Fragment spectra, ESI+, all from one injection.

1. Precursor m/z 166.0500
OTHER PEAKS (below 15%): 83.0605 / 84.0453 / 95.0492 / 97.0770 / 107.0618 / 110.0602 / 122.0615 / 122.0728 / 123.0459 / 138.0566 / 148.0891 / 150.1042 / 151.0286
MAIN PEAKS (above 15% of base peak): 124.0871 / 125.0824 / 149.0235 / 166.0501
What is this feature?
Tentative composition C8H8NO3+. This spectrum alone may not be enough to confirm it. RT 6.0 min.

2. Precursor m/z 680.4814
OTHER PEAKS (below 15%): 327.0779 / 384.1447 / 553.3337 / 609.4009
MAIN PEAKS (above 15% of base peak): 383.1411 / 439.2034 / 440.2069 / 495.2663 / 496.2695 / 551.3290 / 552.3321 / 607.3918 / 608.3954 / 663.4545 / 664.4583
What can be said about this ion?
Likely Tris(2,4-di-tert-butylphenyl)phosphate, CC(C)(C)c1ccc(OP(=O)(Oc2ccc(C(C)(C)C)cc2C(C)(C)C)Oc2ccc(C(C)(C)C)cc2C(C)(C)C)c(C(C)(C)C)c1 (C42H63O4P, [M+NH4]+). Estimated probability 0.86. RT 6.0 min.
Structure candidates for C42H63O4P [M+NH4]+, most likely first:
  Tris(2,4-di-tert-butylphenyl)phosphate, CC(C)(C)c1ccc(OP(=O)(Oc2ccc(C(C)(C)C)cc2C(C)(C)C)Oc2ccc(C(C)(C)C)cc2C(C)(C)C)c(C(C)(C)C)c1 (86%)
  something else (14%)

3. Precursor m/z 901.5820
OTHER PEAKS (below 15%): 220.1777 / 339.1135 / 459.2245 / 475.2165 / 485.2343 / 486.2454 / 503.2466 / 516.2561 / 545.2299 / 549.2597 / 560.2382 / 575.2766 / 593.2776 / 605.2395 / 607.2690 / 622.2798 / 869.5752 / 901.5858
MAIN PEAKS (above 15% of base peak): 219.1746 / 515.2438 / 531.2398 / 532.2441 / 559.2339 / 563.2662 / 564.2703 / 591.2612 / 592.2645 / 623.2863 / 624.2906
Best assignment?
C56H77N4O6+; most likely C56H76N4O6 as [M+H]+. No structure assigned. Estimated probability 0.73. RT 6.0 min.
Structure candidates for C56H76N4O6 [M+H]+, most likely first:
  C=CC1=C(C)C2=NC1=CC1=NC(=CC3=C(C)C4=C(O)C(OC)(C(=O)OC)C(=C5NC(=C2)C(C)C5CCC(=O)OCC=C(C)CCCC(C)CCCC(C)CCCC(C)C)C4=N3)C(CC)=C1C (19%)
  something else (81%)

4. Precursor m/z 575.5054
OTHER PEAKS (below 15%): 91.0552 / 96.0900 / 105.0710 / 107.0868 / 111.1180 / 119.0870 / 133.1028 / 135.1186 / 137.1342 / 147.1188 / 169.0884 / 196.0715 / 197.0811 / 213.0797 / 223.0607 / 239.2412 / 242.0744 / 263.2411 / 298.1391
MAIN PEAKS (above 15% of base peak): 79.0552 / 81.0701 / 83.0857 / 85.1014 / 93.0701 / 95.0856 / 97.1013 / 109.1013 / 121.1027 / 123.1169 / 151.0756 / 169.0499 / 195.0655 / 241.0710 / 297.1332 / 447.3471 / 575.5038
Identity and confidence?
Tentative composition C37H67O4+. RT 6.0 min.

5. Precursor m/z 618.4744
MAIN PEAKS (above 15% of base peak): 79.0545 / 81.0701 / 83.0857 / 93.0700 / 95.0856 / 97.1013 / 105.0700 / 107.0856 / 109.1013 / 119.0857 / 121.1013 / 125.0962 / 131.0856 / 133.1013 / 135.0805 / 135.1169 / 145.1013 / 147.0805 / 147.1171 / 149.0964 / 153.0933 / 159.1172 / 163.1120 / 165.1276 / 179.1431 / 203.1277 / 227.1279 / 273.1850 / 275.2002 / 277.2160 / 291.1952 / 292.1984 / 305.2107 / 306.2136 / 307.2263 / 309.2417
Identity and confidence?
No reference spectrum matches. Tentative formulas, best first: C37H64NO6+ (100% of fragment height). If right, neutral C37H60O6, [M+NH4]+. Low-mass fragments fit 163.1120 C11H15O+, 125.0962 C8H13O+, 121.1013 C9H13+, 119.0857 C9H11+, 107.0856 C8H11+, 97.1013 C7H13+, 93.0700 C7H9+, 81.0701 C6H9+. RT 6.0 min.

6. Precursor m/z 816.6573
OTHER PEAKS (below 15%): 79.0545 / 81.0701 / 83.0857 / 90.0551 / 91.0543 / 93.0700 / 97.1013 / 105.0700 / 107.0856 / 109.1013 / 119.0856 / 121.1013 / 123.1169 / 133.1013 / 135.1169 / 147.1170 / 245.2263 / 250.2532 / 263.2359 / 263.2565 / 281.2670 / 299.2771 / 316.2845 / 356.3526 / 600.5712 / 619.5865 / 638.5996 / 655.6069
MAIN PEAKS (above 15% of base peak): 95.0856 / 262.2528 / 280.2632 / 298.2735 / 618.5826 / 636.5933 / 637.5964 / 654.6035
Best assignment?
Tentatively the lipid HexCer 40:1;O4 (C46H89NO10, [M+H]+). Estimated probability 0.66. RT 6.0 min.

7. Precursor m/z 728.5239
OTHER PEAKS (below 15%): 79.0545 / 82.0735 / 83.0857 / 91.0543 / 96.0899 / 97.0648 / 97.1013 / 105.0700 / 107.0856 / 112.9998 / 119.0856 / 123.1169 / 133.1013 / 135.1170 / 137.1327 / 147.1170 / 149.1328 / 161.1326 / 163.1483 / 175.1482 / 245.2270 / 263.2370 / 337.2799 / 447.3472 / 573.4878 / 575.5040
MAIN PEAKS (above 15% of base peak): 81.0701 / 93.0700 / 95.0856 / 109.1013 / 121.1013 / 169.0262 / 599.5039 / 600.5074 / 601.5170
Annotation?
Tentative composition C40H75NO8P+. Estimated probability 0.79. RT 6.0 min.

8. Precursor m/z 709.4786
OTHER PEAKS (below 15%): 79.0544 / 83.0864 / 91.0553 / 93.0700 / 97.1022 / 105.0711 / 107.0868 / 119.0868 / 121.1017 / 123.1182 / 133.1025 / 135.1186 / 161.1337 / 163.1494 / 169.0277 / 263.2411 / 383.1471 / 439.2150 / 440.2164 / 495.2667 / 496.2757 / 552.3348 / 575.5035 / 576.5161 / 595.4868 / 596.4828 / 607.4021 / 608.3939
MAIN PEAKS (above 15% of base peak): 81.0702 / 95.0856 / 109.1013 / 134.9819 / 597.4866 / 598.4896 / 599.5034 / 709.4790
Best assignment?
C38H71NaO8P+; most likely C38H71O8P as [M+Na]+. No structure assigned. Class: Glycerophospholipids. Estimated probability 0.92. RT 6.0 min.
Structure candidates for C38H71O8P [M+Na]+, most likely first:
  CCCCCC=CCC=CCCCCCCCC(=O)OC(COC(=O)CCCCCCCCCCCCCCC)COP(=O)(O)OC (30%)
  CCCC=CCC=CCCCCCCCC(=O)OC(COC(=O)CCCCCCCCCCCCCCCCC)COP(=O)(O)OC (7%)
  something else (63%)

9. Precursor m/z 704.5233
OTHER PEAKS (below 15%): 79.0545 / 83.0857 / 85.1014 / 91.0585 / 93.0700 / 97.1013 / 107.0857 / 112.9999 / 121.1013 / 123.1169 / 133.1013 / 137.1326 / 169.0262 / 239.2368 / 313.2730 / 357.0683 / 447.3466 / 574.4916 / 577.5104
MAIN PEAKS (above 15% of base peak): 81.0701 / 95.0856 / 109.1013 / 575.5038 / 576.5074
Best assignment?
C38H75NO8P+; most likely C38H71O8P as [M+NH4]+. No structure assigned. Class: Glycerophospholipids. Estimated probability 0.97. RT 6.1 min.
Structure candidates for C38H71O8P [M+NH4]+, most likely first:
  CCCCCC=CCC=CCCCCCCCC(=O)OC(COC(=O)CCCCCCCCCCCCCCC)COP(=O)(O)OC (30%)
  CCCCCC=CCC=CCCCCCCCC(=O)OCC(COP(=O)(O)OC)OC(=O)CCCCCCCCCCCCCCC (in silico) (4%)
  something else (66%)

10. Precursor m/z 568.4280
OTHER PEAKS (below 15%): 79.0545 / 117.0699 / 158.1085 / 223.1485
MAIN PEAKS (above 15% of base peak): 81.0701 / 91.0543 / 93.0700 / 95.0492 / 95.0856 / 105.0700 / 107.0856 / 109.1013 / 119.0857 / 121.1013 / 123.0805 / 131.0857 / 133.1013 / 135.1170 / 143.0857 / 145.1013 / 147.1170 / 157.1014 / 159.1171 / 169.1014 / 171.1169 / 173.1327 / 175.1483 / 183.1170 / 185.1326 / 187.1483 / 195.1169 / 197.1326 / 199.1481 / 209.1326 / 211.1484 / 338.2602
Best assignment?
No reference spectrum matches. Tentative formulas, best first: C36H59NO2P+ (100% of fragment height). Low-mass fragments fit 159.1171 C12H15+, 157.1014 C12H13+, 145.1013 C11H13+, 133.1013 C10H13+, 119.0857 C9H11+, 107.0856 C8H11+, 105.0700 C8H9+, 93.0700 C7H9+. RT 6.1 min.

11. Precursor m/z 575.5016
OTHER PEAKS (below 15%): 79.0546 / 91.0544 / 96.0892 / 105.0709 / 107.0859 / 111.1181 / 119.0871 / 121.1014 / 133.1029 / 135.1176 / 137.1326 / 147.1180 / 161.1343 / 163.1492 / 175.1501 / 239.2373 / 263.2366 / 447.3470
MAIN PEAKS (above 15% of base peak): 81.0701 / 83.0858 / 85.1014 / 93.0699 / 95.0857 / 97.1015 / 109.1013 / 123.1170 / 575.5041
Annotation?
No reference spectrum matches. Tentative formulas, best first: C37H67O4+ (90% of fragment height). Low-mass fragments fit 123.1170 C9H15+, 109.1013 C8H13+, 97.1015 C7H13+, 95.0857 C7H11+, 93.0699 C7H9+, 85.1014 C6H13+, 83.0858 C6H11+, 81.0701 C6H9+. RT 6.1 min.

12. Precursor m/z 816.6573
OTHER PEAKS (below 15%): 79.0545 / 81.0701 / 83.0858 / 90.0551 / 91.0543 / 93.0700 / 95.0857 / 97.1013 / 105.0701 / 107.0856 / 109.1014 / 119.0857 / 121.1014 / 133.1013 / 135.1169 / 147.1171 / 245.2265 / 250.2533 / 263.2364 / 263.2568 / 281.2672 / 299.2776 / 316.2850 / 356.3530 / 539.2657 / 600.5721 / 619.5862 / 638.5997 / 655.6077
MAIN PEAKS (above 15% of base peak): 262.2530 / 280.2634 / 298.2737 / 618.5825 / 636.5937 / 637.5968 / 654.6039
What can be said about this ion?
C46H90NO10+; most likely C46H89NO10 as [M+H]+. No structure assigned. Estimated probability 0.85. RT 6.1 min.

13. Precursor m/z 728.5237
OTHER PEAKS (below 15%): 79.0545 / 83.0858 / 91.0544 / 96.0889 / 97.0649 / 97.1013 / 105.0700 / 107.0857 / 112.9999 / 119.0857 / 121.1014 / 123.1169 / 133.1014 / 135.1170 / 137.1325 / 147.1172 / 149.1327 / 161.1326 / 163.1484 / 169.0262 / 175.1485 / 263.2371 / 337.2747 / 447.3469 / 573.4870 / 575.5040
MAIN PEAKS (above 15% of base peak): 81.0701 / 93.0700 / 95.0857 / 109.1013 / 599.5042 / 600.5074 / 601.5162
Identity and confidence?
[M+NH4]+ of C40H71O8P; probably CCCCCC=CCC=CCCCCCCCC(=O)OCC(COP(=O)(O)OC)OC(=O)CCCCCCCC=CCC=CCCCCC or a near isomer. Estimated probability 0.72. RT 6.1 min.
Structure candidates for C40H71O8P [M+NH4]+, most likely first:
  CCCCCC=CCC=CCCCCCCCC(=O)OCC(COP(=O)(O)OC)OC(=O)CCCCCCCC=CCC=CCCCCC (72%)
  CCC=CCC=CCC=CCCCCCCCCCC(=O)OC(COC(=O)CCCCCCCC=CCCCCCC)COP(=O)(O)OC (3%)
  something else (25%)

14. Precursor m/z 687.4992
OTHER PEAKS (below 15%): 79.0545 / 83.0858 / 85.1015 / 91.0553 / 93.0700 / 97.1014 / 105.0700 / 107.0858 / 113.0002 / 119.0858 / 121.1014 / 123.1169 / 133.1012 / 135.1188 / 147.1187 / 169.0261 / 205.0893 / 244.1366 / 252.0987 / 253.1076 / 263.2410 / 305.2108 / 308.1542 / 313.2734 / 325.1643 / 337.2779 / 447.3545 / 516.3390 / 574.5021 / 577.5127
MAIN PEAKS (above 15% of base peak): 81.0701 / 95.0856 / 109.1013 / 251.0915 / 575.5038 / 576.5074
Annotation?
C38H72O8P+; most likely C38H71O8P as [M+H]+. No structure assigned. Class: Glycerophospholipids. Estimated probability 0.81. RT 6.1 min.
Structure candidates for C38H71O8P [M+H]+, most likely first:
  CCCCCC=CCC=CCCCCCCCC(=O)OC(COC(=O)CCCCCCCCCCCCCCC)COP(=O)(O)OC (21%)
  CCCCCCCC=CCCCCCCCC(=O)OCC(COP(=O)(O)OC)OC(=O)CCCCCCCC=CCCCCCCC (5%)
  something else (74%)

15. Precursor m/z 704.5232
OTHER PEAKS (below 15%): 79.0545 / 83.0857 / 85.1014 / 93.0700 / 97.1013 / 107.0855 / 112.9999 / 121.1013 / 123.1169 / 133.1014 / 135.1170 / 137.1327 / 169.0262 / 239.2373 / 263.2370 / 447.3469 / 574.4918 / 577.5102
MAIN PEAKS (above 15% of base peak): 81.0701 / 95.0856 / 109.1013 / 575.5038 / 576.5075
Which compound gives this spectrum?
Tentatively CCCCCC=CCC=CCCCCCCCC(=O)OC(COC(=O)CCCCCCCCCCCCCCC)COP(=O)(O)OC or a related isomer (C38H71O8P, [M+NH4]+). Estimated probability 0.54. RT 6.2 min.
Structure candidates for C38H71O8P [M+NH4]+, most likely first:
  CCCCCC=CCC=CCCCCCCCC(=O)OC(COC(=O)CCCCCCCCCCCCCCC)COP(=O)(O)OC (54%)
  CCCCCC=CCC=CCCCCCCCC(=O)OCC(COP(=O)(O)OC)OC(=O)CCCCCCCCCCCCCCC (in silico) (4%)
  CCCCCC=CCCCCCCCC(=O)OCC(COP(=O)(O)OC)OC(=O)CCCCCCCC=CCCCCCCCCC (3%)
  something else (39%)

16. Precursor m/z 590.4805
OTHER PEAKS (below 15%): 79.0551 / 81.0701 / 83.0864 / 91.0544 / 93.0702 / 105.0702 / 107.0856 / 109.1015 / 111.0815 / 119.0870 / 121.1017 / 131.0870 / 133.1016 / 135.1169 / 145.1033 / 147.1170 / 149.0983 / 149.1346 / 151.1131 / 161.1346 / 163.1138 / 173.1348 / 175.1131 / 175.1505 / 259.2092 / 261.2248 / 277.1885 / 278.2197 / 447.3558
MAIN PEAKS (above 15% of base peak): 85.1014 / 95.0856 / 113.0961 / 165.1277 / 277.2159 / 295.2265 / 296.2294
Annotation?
Tentative composition C36H64NO5+. A better scan would help confirm this. Estimated probability 0.57. RT 6.2 min.

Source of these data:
Species: Zea mays
Instrument: Q-Exactive
Preparation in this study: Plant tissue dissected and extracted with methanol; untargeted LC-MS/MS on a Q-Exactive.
Material: corn plant tissue
Extract: methanol
Treatment: untreated control
Dataset: Corn-Bacillus Interaction V
MassIVE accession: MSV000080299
